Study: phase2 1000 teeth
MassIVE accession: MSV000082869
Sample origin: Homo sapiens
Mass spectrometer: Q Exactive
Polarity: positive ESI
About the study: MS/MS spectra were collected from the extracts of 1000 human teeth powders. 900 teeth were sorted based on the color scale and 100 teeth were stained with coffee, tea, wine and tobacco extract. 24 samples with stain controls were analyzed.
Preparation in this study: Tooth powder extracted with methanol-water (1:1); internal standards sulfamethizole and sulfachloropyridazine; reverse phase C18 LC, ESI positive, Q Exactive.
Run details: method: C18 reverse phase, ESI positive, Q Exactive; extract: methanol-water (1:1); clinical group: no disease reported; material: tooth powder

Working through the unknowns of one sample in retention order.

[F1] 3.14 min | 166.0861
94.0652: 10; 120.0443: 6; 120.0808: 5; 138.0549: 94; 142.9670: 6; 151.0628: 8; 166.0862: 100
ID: [M+H]+ of C9H11NO2; best candidate, uncertain: benzocaine, CCOC(=O)c1ccc(N)cc1. Confidence 0.67.
Peak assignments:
  94.0652: C6H8N+
  120.0443: C7H6NO+
  120.0808: C8H10N+
  138.0549: C7H8NO2+
  166.0862: C9H12NO2+ precursor
Candidates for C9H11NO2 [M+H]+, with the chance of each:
  benzocaine, CCOC(=O)c1ccc(N)cc1, p=0.67
  Ethyl 3-aminobenzoate, CCOC(=O)c1cccc(N)c1, p=0.10
  something else, p=0.23

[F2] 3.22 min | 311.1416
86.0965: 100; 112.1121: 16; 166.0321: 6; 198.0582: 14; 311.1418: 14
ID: Ranked ion formulas (unconfirmed): C15H23N2O3S+, score 0.86. Top candidate: [M+H]+ of C15H22N2O3S. Under C15H23N2O3S+: peaks explained: 198.0582 C9H12NO2S+, 166.0321 C8H8NOS+, 112.1121 C7H14N+, 86.0965 C5H12N+.

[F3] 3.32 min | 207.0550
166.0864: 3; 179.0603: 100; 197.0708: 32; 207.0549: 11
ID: [M+H-H2O]+ of C13H8N2O2, probably phenazine-1-carboxylic acid, O=C(O)c1cccc2nc3ccccc3nc12. Confidence 0.87.
Peak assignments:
  179.0603: C12H7N2+
  207.0549: C13H7N2O+ precursor
Candidates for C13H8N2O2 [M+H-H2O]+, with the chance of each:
  phenazine-1-carboxylic acid, O=C(O)c1cccc2nc3ccccc3nc12, p=0.87
  something else, p=0.13

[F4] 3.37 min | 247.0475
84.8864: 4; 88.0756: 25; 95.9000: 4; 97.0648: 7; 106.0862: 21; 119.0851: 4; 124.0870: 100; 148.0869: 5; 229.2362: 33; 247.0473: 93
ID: Composition C13H8N2NaO2+; not identified further. This ion alone may not settle the call.

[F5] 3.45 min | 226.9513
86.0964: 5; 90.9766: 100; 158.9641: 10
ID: Likely inorganic or metal-containing ion. Confidence 0.80.

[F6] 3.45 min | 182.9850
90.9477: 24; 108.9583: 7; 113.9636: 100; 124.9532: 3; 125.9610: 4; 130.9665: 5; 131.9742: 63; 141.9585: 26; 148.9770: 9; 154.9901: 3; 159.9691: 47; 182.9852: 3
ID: Likely inorganic or metal-containing ion. Confidence 0.80.

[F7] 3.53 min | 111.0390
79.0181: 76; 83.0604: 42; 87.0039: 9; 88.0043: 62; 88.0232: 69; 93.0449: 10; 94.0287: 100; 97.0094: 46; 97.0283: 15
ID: Unassigned.

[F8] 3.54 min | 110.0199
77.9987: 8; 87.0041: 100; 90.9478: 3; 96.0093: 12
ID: Probably not a sample metabolite as such: magnesium adduct ion, MgC2H4N3O+. Confidence 0.92.

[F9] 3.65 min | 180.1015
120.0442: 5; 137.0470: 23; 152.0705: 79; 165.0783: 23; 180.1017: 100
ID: [M+H]+ of C10H13NO2; best candidate, uncertain: ethyl 4-(methylamino)benzoate, CCOC(=O)c1ccc(NC)cc1. Likely class: Benzene and substituted derivatives. Confidence 0.54.
Peak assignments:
  120.0442: C7H6NO+
  137.0470: C7H7NO2+•
  152.0705: C8H10NO2+
  165.0783: C9H11NO2+•
  180.1017: C10H14NO2+ precursor
Candidates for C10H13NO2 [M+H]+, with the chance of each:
  ethyl 4-(methylamino)benzoate, CCOC(=O)c1ccc(NC)cc1, p=0.54
  something else, p=0.46

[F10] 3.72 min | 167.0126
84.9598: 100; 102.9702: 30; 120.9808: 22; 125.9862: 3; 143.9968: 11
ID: Likely inorganic or metal-containing ion. Confidence 0.80.

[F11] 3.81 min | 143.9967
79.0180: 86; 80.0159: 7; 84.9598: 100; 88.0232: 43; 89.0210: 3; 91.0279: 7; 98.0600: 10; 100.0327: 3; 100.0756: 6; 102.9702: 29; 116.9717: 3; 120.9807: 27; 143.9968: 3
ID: Probably not a sample metabolite as such: calcium adduct ion, CaC3H6NO3+. Confidence 0.58.

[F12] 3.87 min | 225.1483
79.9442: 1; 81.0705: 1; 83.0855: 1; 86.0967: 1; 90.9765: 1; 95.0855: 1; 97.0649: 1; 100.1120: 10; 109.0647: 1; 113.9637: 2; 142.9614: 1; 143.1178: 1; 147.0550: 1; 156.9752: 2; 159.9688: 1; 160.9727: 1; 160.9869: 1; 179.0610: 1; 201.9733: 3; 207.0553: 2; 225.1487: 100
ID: Composition C13H21O3+; not identified further. A better scan would help confirm this.

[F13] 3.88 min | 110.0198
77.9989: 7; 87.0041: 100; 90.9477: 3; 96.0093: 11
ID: Probably not a sample metabolite as such: magnesium adduct ion, MgC2H4N3O+. Confidence 0.92.

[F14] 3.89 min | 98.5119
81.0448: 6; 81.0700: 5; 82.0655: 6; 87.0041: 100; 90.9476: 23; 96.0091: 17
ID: No annotation.

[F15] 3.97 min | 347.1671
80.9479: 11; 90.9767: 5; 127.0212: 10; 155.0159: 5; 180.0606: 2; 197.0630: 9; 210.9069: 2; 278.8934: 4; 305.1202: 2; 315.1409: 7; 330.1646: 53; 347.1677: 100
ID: Ranked ion formulas (unconfirmed): C20H27O3S+, score 0.25. Neutral losses: CH4O to 315.1409.
